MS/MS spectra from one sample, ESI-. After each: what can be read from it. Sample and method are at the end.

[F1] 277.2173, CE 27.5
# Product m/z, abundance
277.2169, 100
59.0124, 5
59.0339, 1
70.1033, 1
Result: Composition C18H29O2-; not identified further.

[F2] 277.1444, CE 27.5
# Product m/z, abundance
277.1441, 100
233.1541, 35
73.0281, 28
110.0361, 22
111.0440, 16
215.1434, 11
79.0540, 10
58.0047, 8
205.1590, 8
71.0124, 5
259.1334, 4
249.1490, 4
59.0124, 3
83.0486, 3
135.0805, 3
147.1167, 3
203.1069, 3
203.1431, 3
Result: Ion C16H21O4-, likely [M-H]- of C16H22O4; structure open.

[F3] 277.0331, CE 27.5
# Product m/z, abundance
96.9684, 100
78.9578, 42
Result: Composition C6H14O10P-; not identified further.

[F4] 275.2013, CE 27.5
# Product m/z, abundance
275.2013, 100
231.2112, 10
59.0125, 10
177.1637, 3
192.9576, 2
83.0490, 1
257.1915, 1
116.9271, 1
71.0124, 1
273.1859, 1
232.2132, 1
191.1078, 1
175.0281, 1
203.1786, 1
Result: Losses from the precursor: H2O to 257.1915, CO2 to 231.2112. No confident formula. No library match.

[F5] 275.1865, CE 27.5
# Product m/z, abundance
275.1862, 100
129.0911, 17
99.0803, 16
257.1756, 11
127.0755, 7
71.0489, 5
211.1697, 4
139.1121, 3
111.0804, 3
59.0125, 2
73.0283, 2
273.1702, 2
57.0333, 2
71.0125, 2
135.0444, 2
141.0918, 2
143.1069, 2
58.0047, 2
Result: Composition C14H27O5-; not identified further.

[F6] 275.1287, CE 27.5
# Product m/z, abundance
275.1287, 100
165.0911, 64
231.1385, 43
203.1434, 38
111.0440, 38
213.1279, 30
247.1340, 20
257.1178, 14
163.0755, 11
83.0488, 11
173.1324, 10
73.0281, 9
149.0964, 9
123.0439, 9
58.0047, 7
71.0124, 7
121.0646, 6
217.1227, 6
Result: Composition C16H19O4-; not identified further.

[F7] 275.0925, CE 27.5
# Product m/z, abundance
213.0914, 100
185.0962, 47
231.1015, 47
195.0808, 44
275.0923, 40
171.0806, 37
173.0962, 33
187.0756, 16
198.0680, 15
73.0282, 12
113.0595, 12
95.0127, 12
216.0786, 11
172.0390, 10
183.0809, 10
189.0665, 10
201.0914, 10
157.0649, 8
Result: No confident formula. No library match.

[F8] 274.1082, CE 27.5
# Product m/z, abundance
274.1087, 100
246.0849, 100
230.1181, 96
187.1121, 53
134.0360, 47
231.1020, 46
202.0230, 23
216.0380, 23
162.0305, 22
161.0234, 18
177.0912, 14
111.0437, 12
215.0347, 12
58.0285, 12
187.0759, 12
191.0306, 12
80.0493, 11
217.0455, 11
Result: Best ion formula, uncertain: C15H16NO4-.

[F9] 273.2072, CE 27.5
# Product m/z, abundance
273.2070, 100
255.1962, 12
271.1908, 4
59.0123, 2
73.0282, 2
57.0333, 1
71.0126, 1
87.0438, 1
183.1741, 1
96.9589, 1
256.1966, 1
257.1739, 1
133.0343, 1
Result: Composition C15H29O4-; not identified further.

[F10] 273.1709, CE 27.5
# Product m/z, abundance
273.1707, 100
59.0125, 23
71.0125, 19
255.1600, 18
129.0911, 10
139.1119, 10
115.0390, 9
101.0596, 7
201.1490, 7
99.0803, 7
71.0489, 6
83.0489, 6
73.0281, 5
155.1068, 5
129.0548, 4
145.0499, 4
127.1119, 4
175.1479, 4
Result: Losses from the precursor: H2O to 255.1600. No confident formula. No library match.

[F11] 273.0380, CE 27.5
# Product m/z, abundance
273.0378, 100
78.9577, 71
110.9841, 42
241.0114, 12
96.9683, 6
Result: Ion C7H14O9P-, likely [M-H]- of C7H15O9P; structure open.

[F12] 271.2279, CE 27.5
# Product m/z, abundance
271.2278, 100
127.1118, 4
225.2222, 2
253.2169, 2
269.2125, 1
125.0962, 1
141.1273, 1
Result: Composition C16H31O3-; not identified further.

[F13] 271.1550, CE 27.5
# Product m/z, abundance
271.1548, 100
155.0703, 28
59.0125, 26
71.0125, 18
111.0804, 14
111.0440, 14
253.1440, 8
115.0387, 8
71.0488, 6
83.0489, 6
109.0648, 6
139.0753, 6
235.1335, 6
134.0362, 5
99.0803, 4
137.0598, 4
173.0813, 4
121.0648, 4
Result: Best ion formula, uncertain: C14H23O5-. The call may need more than this one scan.

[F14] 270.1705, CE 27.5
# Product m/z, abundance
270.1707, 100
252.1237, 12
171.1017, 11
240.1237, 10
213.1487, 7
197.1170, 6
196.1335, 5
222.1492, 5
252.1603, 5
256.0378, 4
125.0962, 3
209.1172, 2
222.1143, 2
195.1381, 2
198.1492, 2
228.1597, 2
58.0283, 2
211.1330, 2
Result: Losses from the precursor: H2O to 252.1603, C2H2O to 228.1597, C2H5NO2 to 195.1381. No confident formula. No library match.

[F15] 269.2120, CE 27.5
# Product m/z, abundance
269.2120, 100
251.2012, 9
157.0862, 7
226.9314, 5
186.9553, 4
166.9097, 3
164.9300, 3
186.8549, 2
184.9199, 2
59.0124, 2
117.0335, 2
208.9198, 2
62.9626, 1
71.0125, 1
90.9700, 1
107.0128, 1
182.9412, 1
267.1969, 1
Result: Composition C16H29O3-; not identified further.

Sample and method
Organism listed for the study: Taraxacum mongolicum
Acquired on: Q Exactive
Data set: Reference metabolome of Taraxacum mongolicum, several tissues, redundant spectra removed
